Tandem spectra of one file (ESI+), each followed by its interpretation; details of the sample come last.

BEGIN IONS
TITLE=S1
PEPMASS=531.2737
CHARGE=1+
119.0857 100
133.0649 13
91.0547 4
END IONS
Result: Ranked ion formulas (unconfirmed): C33H39O6+ (100% of fragment height); C25H43N2O8S+ (100% of fragment height). If C33H39O6+: main product ions: 133.0649 C9H9O+, 119.0857 C9H11+. Elutes at 13.6 min.

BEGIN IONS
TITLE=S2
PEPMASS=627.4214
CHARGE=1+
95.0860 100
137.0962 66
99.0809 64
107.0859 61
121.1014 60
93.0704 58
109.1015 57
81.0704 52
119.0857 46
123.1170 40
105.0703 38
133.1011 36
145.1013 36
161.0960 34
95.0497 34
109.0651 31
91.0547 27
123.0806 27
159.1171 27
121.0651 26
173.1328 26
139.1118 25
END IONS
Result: By mass alone: 173.1328 C13H17+, 159.1171 C12H15+, 145.1013 C11H13+, 139.1118 C9H15O+, 137.0962 C9H13O+, 133.1011 C10H13+, 123.1170 C9H15+, 123.0806 C8H11O+, 121.1014 C9H13+, 121.0651 C8H9O+, 119.0857 C9H11+, 109.1015 C8H13+, 109.0651 C7H9O+, 107.0859 C8H11+, 105.0703 C8H9+, 99.0809 C6H11O+, 95.0860 C7H11+, 95.0497 C6H7O+, 93.0704 C7H9+, 91.0547 C7H7+, 81.0704 C6H9+. Elutes at 13.6 min.

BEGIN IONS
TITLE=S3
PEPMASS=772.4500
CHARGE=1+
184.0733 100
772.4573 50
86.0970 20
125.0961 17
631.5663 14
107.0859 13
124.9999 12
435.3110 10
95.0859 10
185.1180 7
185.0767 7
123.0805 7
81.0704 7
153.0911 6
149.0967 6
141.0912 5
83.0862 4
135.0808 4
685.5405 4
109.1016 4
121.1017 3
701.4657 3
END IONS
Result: By mass alone: 149.0967 C10H13O+, 125.0961 C8H13O+, 123.0805 C8H11O+, 107.0859 C8H11+, 95.0859 C7H11+, 86.0970 C5H12N+, 81.0704 C6H9+. Elutes at 13.7 min.

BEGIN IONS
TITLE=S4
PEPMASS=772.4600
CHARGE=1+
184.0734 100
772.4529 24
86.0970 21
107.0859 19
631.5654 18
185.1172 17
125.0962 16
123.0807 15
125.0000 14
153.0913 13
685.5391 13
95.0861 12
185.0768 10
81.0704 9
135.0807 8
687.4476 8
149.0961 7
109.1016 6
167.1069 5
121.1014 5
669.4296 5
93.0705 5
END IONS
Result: By mass alone: 149.0961 C10H13O+, 135.0807 C9H11O+, 125.0962 C8H13O+, 123.0807 C8H11O+, 121.1014 C9H13+, 109.1016 C8H13+, 107.0859 C8H11+, 95.0861 C7H11+, 86.0970 C5H12N+, 81.0704 C6H9+. Elutes at 13.7 min.

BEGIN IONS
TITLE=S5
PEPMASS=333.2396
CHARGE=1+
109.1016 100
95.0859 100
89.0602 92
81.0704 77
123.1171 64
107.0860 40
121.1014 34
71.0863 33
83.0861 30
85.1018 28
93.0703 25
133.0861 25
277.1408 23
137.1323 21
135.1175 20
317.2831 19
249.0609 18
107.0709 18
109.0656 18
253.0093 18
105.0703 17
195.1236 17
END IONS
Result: A weak lead: FA 18:2;O methyl ester, C19H34O3, [M+Na]+. Another ion of the same compound would help confirm this. Elutes at 13.7 min.
Assigned peaks: 137.1323 C10H17+ (loss of C9H17NaO3); 135.1175 C10H15+ (loss of C9H19NaO3); 123.1171 C9H15+; 121.1014 C9H13+; 109.1016 C8H13+; 109.0656 C7H9O+; 107.0860 C8H11+; 107.0709 C4H11O3+; 105.0703 C8H9+; 95.0859 C7H11+; 93.0703 C7H9+; 85.1018 C6H13+; 83.0861 C6H11+; 81.0704 C6H9+; 71.0863 C5H11+

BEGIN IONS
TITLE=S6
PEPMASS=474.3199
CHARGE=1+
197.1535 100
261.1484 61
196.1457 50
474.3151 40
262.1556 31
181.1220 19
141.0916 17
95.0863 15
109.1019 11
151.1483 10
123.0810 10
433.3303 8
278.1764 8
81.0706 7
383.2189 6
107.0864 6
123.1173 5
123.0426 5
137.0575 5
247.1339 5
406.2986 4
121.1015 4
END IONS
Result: Tentative composition C28H44NO5+. Elutes at 13.7 min.
Assigned peaks: 278.1764 C16H24NO3+ (loss of C12H20O2); 261.1484 C16H21O3+; 247.1339 C15H19O3+; 197.1535 C12H21O2+; 181.1220 C11H17O2+; 151.1483 C11H19+; 141.0916 C8H13O2+; 123.1173 C9H15+; 123.0810 C8H11O+; 121.1015 C9H13+; 109.1019 C8H13+; 107.0864 C8H11+; 95.0863 C7H11+; 81.0706 C6H9+

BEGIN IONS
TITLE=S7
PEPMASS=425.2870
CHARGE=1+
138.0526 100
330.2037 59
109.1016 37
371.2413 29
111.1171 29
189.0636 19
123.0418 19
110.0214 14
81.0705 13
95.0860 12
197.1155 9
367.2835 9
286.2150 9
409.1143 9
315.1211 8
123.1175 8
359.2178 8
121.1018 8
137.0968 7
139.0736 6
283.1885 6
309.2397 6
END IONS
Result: By mass alone: 137.0968 C9H13O+, 123.1175 C9H15+, 121.1018 C9H13+, 111.1171 C8H15+, 109.1016 C8H13+, 95.0860 C7H11+, 81.0705 C6H9+. Elutes at 13.8 min.

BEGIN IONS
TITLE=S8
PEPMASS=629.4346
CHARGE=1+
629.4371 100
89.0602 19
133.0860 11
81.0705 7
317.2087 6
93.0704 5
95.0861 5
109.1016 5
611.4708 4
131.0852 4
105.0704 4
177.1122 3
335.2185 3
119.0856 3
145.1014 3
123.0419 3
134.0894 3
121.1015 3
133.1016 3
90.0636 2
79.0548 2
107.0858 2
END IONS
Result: By mass alone: 145.1014 C11H13+, 133.1016 C10H13+, 133.0860 C6H13O3+, 131.0852 C10H11+, 121.1015 C9H13+, 119.0856 C9H11+, 109.1016 C8H13+, 107.0858 C8H11+, 105.0704 C8H9+, 95.0861 C7H11+, 93.0704 C7H9+, 89.0602 C4H9O2+, 81.0705 C6H9+, 79.0548 C6H7+. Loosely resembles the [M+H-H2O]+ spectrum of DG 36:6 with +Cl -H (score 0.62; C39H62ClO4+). Elutes at 13.9 min.

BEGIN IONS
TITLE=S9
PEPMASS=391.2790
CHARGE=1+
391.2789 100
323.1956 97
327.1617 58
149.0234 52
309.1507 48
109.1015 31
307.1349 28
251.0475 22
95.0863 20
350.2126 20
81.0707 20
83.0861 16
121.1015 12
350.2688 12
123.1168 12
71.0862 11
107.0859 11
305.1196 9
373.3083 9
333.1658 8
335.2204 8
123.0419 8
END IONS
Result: By mass alone: 123.1168 C9H15+, 121.1015 C9H13+, 109.1015 C8H13+, 107.0859 C8H11+, 95.0863 C7H11+, 83.0861 C6H11+, 71.0862 C5H11+. Elutes at 13.9 min.

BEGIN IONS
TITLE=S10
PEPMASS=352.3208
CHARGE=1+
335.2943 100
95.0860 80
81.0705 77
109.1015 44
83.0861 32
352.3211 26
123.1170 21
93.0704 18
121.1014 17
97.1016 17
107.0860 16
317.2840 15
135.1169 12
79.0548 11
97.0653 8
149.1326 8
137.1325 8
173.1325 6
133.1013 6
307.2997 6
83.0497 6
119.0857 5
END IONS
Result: A weak lead: FA 22:3, C22H38O2, [M+NH4]+. Elutes at 14.0 min.
Assigned peaks: 352.3211 C22H42NO2+ precursor; 335.2943 C22H39O2+ (loss of NH3); 317.2840 C22H37O+ (loss of H2O + NH3); 307.2997 C21H39O+ (loss of CH3NO); 173.1325 C13H17+ (loss of C9H25NO2); 149.1326 C11H17+; 137.1325 C10H17+; 135.1169 C10H15+; 133.1013 C10H13+; 123.1170 C9H15+; 121.1014 C9H13+; 119.0857 C9H11+; 109.1015 C8H13+; 107.0860 C8H11+; 97.1016 C7H13+; 97.0653 C6H9O+; 95.0860 C7H11+; 93.0704 C7H9+; 83.0861 C6H11+; 83.0497 C5H7O+; 81.0705 C6H9+; 79.0548 C6H7+

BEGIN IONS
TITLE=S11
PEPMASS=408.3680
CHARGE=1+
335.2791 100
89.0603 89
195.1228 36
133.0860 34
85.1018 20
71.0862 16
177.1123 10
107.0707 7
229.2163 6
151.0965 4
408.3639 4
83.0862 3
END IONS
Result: [M+NH4]+ of C22H46O5; a weak lead is 2-[2-[2-(2-tetradecoxyethoxy)ethoxy]ethoxy]ethanol, CCCCCCCCCCCCCCOCCOCCOCCOCCO or something close to it. Likely class: Organooxygen compounds. Elutes at 14.0 min.
Assigned peaks: 335.2791 C18H39O5+ (loss of C4H11N); 195.1228 C8H19O5+; 151.0965 C6H15O4+; 107.0707 C4H11O3+; 85.1018 C6H13+; 71.0862 C5H11+
Candidates for C22H46O5 [M+NH4]+, with the chance of each: 2-[2-[2-(2-tetradecoxyethoxy)ethoxy]ethoxy]ethanol, CCCCCCCCCCCCCCOCCOCCOCCOCCO: 0.60; not listed: 0.40

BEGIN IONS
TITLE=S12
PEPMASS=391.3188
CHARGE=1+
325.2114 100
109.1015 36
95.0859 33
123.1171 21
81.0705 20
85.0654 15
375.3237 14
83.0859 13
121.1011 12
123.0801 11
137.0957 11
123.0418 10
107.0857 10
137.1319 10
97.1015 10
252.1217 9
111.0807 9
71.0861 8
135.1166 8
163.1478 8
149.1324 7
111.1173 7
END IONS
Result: By mass alone: 163.1478 C12H19+, 149.1324 C11H17+, 135.1166 C10H15+, 123.1171 C9H15+, 121.1011 C9H13+, 111.1173 C8H15+, 111.0807 C7H11O+, 109.1015 C8H13+, 107.0857 C8H11+, 97.1015 C7H13+, 95.0859 C7H11+, 85.0654 C5H9O+, 83.0859 C6H11+, 81.0705 C6H9+, 71.0861 C5H11+. Elutes at 14.0 min.

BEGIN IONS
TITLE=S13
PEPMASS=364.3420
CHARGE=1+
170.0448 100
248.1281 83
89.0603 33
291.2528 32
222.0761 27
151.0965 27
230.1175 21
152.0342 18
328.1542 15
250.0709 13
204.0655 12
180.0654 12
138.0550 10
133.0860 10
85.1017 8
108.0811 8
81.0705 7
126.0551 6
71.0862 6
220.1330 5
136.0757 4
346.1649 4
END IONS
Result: Composition C20H46NO4+; not identified further. Elutes at 14.1 min.

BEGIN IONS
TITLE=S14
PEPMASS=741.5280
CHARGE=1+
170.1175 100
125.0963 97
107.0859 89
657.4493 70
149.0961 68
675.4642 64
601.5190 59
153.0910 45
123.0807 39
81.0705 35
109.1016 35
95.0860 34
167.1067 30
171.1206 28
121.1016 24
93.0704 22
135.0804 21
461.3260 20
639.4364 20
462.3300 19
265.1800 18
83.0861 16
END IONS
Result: Tentative composition C40H73N2O10+. Elutes at 14.1 min.
Assigned peaks: 657.4493 C38H61N2O7+ (loss of C2H12O3); 639.4364 C38H59N2O6+ (loss of C2H14O4); 601.5190 C39H69O4+ (loss of CH4N2O6); 461.3260 C28H45O5+; 265.1800 C16H25O3+; 170.1175 C9H16NO2+; 167.1067 C10H15O2+; 153.0910 C9H13O2+; 149.0961 C10H13O+; 135.0804 C9H11O+; 125.0963 C8H13O+; 123.0807 C8H11O+; 121.1016 C9H13+; 109.1016 C8H13+; 107.0859 C8H11+; 95.0860 C7H11+; 93.0704 C7H9+; 83.0861 C6H11+; 81.0705 C6H9+

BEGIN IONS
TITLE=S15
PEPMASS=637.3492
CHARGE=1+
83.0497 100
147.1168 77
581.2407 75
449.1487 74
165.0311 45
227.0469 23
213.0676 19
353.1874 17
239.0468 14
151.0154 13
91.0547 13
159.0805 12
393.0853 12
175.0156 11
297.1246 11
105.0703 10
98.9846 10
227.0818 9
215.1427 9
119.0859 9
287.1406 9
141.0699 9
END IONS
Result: By mass alone: 147.1168 C11H15+, 141.0699 C11H9+, 119.0859 C9H11+, 105.0703 C8H9+, 91.0547 C7H7+, 83.0497 C5H7O+. Elutes at 14.1 min.

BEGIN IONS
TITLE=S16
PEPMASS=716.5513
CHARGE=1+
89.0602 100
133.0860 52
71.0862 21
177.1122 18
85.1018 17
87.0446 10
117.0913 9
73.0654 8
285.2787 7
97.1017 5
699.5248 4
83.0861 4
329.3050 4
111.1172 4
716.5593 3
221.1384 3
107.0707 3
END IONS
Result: [M+NH4]+ of C36H74O12; a weak lead is CCCCCCCCCCCCCCOCCOCCOCCOCCOCCOCCOCCOCCOCCOCCOCCO or something close to it. Likely class: Organooxygen compounds. Elutes at 14.2 min.
Assigned peaks: 716.5593 C36H78NO12+ precursor; 285.2787 C18H37O2+; 177.1122 C8H17O4+; 133.0860 C6H13O3+; 117.0913 C6H13O2+; 97.1017 C7H13+; 89.0602 C4H9O2+; 87.0446 C4H7O2+; 85.1018 C6H13+; 73.0654 C4H9O+; 71.0862 C5H11+
Candidates for C36H74O12 [M+NH4]+, with the chance of each: CCCCCCCCCCCCCCOCCOCCOCCOCCOCCOCCOCCOCCOCCOCCOCCO: 0.55; not listed: 0.45

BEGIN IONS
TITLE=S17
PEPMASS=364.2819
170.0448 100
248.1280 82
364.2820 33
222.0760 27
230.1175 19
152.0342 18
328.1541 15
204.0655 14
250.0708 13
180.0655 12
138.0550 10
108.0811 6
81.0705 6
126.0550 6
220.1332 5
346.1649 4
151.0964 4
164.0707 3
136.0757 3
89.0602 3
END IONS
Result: Composition C20H39NNaO3+; not identified further. Another ion of the same compound would help confirm this. Some main peaks are unassigned, so the spectrum may be mixed. Elutes at 14.2 min.

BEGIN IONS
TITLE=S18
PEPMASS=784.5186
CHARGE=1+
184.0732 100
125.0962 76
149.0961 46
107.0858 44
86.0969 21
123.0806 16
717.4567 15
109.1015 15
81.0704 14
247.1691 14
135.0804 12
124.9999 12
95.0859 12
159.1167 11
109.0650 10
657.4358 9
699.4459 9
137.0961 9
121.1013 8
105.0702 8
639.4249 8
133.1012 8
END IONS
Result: By mass alone: 159.1167 C12H15+, 149.0961 C10H13O+, 137.0961 C9H13O+, 135.0804 C9H11O+, 133.1012 C10H13+, 125.0962 C8H13O+, 123.0806 C8H11O+, 121.1013 C9H13+, 109.1015 C8H13+, 109.0650 C7H9O+, 107.0858 C8H11+, 105.0702 C8H9+, 95.0859 C7H11+, 86.0969 C5H12N+, 81.0704 C6H9+. Elutes at 14.3 min.

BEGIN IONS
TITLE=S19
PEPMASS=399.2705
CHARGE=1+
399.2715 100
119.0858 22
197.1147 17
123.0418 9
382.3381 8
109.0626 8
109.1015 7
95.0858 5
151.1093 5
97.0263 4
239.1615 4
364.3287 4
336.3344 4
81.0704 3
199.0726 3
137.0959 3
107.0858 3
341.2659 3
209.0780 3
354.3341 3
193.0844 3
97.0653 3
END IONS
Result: By mass alone: 119.0858 C9H11+, 109.1015 C8H13+, 107.0858 C8H11+, 97.0653 C6H9O+, 95.0858 C7H11+, 81.0704 C6H9+. Elutes at 14.3 min.

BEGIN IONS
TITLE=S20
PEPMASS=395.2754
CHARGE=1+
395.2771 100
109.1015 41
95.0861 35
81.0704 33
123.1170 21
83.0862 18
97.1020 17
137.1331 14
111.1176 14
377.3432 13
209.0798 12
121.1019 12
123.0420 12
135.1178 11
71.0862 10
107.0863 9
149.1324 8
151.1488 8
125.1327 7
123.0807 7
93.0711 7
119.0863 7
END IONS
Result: By mass alone: 151.1488 C11H19+, 149.1324 C11H17+, 137.1331 C10H17+, 125.1327 C9H17+, 123.1170 C9H15+, 123.0807 C8H11O+, 121.1019 C9H13+, 119.0863 C9H11+, 111.1176 C8H15+, 109.1015 C8H13+, 107.0863 C8H11+, 95.0861 C7H11+, 83.0862 C6H11+, 81.0704 C6H9+, 71.0862 C5H11+. Ranked ion formulas (unconfirmed): C18H39N2O7+ (73% of fragment height). Elutes at 14.3 min.

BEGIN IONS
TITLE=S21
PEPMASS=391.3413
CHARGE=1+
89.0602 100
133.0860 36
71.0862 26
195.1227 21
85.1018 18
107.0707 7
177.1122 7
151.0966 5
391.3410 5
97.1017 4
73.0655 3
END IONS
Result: [M+H]+ of C22H46O5; a weak lead is 2-[2-[2-(2-tetradecoxyethoxy)ethoxy]ethoxy]ethanol, CCCCCCCCCCCCCCOCCOCCOCCOCCO or something close to it. Likely class: Organooxygen compounds. Elutes at 14.3 min.
Assigned peaks: 391.3410 C22H47O5+ precursor; 195.1227 C8H19O5+ (loss of C14H28); 151.0966 C6H15O4+; 107.0707 C4H11O3+; 85.1018 C6H13+; 71.0862 C5H11+
Candidates for C22H46O5 [M+H]+, with the chance of each: 2-[2-[2-(2-tetradecoxyethoxy)ethoxy]ethoxy]ethanol, CCCCCCCCCCCCCCOCCOCCOCCOCCO: 0.64; not listed: 0.36

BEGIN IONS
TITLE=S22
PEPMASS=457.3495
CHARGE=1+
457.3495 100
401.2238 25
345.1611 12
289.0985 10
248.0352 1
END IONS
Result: Composition C24H50NaO6+; not identified further. Another ion of the same compound would help confirm this. Elutes at 14.4 min.

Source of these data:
Run type: blank
Study: Streptomyces clavuligerus Lab
Tags: Specialized metabolites
